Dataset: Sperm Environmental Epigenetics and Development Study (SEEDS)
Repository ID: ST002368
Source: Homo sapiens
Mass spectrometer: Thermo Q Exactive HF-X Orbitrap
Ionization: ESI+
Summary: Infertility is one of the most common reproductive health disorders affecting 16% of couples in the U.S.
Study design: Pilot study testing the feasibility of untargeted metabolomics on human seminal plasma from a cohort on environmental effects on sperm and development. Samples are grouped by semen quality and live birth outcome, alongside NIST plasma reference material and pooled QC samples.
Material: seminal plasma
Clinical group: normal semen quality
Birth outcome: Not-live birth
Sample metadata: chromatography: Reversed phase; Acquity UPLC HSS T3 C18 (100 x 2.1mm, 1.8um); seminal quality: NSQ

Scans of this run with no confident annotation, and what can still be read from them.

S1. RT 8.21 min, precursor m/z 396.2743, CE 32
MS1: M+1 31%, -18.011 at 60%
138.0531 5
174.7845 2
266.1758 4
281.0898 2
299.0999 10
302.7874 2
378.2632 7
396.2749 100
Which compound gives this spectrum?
Ion formula C22H38NO5+; adduct and structure open. This scan alone may not settle the call. Estimated probability 0.96.
Fragment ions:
  266.1758 = C15H24NO3+
  378.2632 = C22H36NO4+ (H2O lost)
  396.2749 = precursor

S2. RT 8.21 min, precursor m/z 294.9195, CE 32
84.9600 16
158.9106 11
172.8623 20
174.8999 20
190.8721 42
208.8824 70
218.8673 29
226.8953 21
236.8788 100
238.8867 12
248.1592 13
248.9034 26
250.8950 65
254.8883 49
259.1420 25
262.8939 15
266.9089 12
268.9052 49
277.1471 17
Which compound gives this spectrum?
Reads as inorganic or metal-containing ion. Estimated probability 0.80.

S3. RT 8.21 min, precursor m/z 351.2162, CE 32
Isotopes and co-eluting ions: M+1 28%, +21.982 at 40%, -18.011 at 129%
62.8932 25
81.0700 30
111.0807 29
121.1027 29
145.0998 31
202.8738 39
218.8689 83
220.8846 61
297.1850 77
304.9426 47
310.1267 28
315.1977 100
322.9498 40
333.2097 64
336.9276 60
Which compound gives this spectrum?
Ion formula C20H31O5+; adduct and structure open. This scan alone may not settle the call.

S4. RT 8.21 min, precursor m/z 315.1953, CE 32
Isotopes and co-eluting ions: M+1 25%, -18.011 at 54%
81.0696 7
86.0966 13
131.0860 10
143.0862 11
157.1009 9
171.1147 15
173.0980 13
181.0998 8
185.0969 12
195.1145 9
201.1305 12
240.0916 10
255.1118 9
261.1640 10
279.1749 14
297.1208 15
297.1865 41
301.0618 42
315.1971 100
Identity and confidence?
Mass differences fit 2 H2O to 279.1749, 3 H2O to 261.1640. By mass alone: 157.1009 C12H13+, 143.0862 C11H11+, 131.0860 C10H11+, 86.0966 C5H12N+, 81.0696 C6H9+.

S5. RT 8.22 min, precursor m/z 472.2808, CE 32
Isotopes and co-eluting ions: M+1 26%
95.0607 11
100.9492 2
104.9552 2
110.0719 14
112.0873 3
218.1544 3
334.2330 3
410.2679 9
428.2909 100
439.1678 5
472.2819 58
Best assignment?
Formula candidates: C26H38N3O5+ 0.72. Top candidate: [M+H]+ of C26H37N3O5. Under C26H38N3O5+: peaks explained: 428.2909 C25H38N3O3+, 110.0719 C5H8N3+, 95.0607 C5H7N2+. Mass differences fit CO2 to 428.2909.

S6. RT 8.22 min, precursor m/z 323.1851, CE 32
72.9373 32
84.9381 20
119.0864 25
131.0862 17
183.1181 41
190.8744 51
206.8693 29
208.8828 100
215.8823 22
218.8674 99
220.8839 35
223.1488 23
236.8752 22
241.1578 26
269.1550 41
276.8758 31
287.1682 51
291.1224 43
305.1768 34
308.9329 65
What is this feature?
Ion formula probably C18H27O5+. Much of the strong signal is not assigned to this ion. The spectrum may be mixed.

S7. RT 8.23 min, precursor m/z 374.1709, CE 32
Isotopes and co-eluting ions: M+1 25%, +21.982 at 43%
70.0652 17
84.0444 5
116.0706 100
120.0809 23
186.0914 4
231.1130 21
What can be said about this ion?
Tentatively O=C1CCC(C(=O)NC(Cc2ccccc2)C(=O)N2CCCC2C(=O)O)N1 or a related isomer (C19H23N3O5, [M+H]+). Estimated probability 0.62.
Candidates, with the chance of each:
  O=C1CCC(C(=O)NC(Cc2ccccc2)C(=O)N2CCCC2C(=O)O)N1 as [M+H]+, p=62%
  Glu-Phe-Pro, NC(CCC(=O)O)C(=O)NC(Cc1ccccc1)C(=O)N1CCCC1C(=O)O as [M+H-H2O]+, p=8%
  none of these, p=30%
Fragment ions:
  70.0652 = C4H8N+
  84.0444 = C4H6NO+
  116.0706 = C5H10NO2+
  120.0809 = C8H10N+
  231.1130 = C13H15N2O2+

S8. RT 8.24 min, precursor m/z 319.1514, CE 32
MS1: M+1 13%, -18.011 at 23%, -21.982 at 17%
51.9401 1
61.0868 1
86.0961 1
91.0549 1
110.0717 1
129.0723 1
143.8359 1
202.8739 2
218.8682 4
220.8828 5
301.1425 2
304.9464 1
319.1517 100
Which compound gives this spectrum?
By mass alone: 110.0717 C5H8N3+, 86.0961 C5H12N+.

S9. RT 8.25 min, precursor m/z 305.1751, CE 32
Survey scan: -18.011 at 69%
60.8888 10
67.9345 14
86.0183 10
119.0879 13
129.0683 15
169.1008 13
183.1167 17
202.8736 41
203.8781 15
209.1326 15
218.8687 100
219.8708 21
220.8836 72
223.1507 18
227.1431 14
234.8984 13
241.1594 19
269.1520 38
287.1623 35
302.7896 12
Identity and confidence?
Ion formula C18H25O4+; adduct and structure open. This scan alone may not settle the call.

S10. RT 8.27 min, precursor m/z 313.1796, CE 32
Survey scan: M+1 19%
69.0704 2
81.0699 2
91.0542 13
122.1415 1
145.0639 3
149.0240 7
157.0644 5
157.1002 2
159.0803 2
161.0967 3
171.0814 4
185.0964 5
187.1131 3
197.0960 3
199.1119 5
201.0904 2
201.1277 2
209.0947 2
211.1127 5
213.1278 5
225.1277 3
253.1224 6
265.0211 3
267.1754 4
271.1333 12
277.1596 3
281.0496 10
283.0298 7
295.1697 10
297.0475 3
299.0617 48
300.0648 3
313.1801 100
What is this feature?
Mass differences fit H2O to 295.1697, C3H6 to 271.1333. By mass alone: 91.0542 C7H7+.

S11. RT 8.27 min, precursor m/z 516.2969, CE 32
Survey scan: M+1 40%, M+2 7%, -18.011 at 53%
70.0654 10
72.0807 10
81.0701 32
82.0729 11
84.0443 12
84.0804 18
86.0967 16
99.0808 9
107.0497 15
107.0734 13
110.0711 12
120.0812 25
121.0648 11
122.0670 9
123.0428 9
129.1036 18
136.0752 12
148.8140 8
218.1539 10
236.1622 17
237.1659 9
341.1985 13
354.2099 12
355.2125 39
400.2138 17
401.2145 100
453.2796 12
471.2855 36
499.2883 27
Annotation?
Ion formula C29H42NO7+; adduct and structure open. This scan alone may not settle the call.

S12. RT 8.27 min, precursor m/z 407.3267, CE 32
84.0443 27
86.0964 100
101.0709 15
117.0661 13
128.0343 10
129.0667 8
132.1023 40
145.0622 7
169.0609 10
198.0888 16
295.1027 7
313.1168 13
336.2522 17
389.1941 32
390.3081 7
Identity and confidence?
Ion formula probably C24H43N2O3+. Estimated probability 0.54. The spectrum may be mixed.
Fragment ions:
  84.0443 = C4H6NO+
  86.0964 = C5H12N+
  101.0709 = C4H9N2O+
  117.0661 = C4H9N2O2+
  128.0343 = C5H6NO3+
  129.0667 = C5H9N2O2+
  132.1023 = C6H14NO2+
  169.0609 = C7H9N2O3+

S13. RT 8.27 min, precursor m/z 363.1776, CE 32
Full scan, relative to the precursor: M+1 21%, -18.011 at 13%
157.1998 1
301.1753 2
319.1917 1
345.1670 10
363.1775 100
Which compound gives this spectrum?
Ion formula C18H28NaO6+; adduct and structure open. This scan alone may not settle the call. Estimated probability 0.93.
Fragment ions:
  345.1670 = C18H26NaO5+ (H2O lost)
  363.1775 = precursor

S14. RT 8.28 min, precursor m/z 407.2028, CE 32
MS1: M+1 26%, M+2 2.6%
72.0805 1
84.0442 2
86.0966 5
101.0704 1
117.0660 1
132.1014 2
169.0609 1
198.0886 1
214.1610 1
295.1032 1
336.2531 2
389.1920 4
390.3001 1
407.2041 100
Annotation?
Mass differences fit H2O to 389.1920. By mass alone: 169.0609 C7H9N2O3+, 117.0660 C4H9N2O2+, 86.0966 C5H12N+, 84.0442 C4H6NO+, 72.0805 C4H10N+.

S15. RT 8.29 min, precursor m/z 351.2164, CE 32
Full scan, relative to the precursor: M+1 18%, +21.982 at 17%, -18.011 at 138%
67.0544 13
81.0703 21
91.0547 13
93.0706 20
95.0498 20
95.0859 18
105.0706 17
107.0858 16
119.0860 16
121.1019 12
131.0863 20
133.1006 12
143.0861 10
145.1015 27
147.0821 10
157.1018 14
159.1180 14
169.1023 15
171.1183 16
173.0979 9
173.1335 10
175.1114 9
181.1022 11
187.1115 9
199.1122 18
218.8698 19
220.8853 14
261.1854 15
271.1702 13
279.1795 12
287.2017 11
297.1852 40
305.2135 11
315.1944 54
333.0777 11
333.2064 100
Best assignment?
Mass differences fit H2O to 333.2064, 2 H2O to 315.1944, 3 H2O to 297.1852, CH2O2 + H2O to 287.2017. By mass alone: 157.1018 C12H13+, 145.1015 C11H13+, 143.0861 C11H11+, 119.0860 C9H11+, 107.0858 C8H11+, 95.0859 C7H11+, 95.0498 C6H7O+, 91.0547 C7H7+, 81.0703 C6H9+, 67.0544 C5H7+.

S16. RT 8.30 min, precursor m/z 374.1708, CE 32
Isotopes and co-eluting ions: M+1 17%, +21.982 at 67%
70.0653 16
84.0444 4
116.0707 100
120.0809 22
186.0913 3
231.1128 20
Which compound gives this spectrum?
Tentatively O=C1CCC(C(=O)NC(Cc2ccccc2)C(=O)N2CCCC2C(=O)O)N1 or a related isomer (C19H23N3O5, [M+H]+). Estimated probability 0.62.
Candidates, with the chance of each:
  O=C1CCC(C(=O)NC(Cc2ccccc2)C(=O)N2CCCC2C(=O)O)N1 as [M+H]+, p=62%
  Glu-Phe-Pro, NC(CCC(=O)O)C(=O)NC(Cc1ccccc1)C(=O)N1CCCC1C(=O)O as [M+H-H2O]+, p=8%
  none of these, p=30%
Fragment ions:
  70.0653 = C4H8N+
  116.0707 = C5H10NO2+
  120.0809 = C8H10N+
  231.1128 = C13H15N2O2+
